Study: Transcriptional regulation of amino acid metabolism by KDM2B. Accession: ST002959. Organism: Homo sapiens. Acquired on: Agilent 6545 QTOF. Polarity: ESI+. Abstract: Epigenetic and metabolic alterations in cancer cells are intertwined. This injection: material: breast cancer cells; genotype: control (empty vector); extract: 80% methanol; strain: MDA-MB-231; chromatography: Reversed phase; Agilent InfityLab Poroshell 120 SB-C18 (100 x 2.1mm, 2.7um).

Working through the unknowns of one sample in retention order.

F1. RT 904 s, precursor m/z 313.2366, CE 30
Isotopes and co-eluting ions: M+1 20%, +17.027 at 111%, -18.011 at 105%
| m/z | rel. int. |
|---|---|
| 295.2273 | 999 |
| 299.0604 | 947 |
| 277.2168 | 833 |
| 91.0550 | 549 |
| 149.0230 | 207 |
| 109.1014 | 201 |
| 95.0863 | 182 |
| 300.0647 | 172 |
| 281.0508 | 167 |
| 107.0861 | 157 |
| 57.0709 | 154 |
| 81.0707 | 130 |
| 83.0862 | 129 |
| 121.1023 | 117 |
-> Neutral losses: H2O to 295.2273, 2 H2O to 277.2168. Low-mass fragments fit 109.1014 C8H13+, 107.0861 C8H11+, 95.0863 C7H11+, 91.0550 C7H7+, 83.0862 C6H11+, 81.0707 C6H9+. Formula: undetermined. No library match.

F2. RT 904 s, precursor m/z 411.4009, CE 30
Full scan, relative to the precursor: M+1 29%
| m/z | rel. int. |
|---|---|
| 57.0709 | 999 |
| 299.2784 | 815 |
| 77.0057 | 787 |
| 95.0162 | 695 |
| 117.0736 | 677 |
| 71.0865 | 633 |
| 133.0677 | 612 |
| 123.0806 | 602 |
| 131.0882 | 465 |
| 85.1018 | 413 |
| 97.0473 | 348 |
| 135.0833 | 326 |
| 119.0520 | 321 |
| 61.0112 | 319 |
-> Low-mass fragments fit 123.0806 C8H11O+, 85.1018 C6H13+. Formula: undetermined. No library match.

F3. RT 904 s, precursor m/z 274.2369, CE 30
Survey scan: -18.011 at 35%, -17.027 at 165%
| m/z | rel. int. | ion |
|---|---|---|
| 109.1015 | 999 | C8H13+ |
| 123.1166 | 927 | C9H15+ |
| 256.2094 | 754 |  |
| 57.0709 | 735 | C4H9+ |
| 95.0863 | 689 | C7H11+ |
| 69.0707 | 594 | C5H9+ |
| 97.1017 | 593 | C7H13+ |
| 137.1330 | 542 | C10H17+ |
| 127.1126 | 494 | C8H15O+ |
| 83.0862 | 415 | C6H11+ |
| 113.0967 | 403 | C7H13O+ |
| 81.0707 | 385 | C6H9+ |
| 193.1213 | 375 |  |
| 214.1303 | 365 |  |
-> Likely formula C15H28O3 ([M+NH4]+, ion C15H32NO3+).
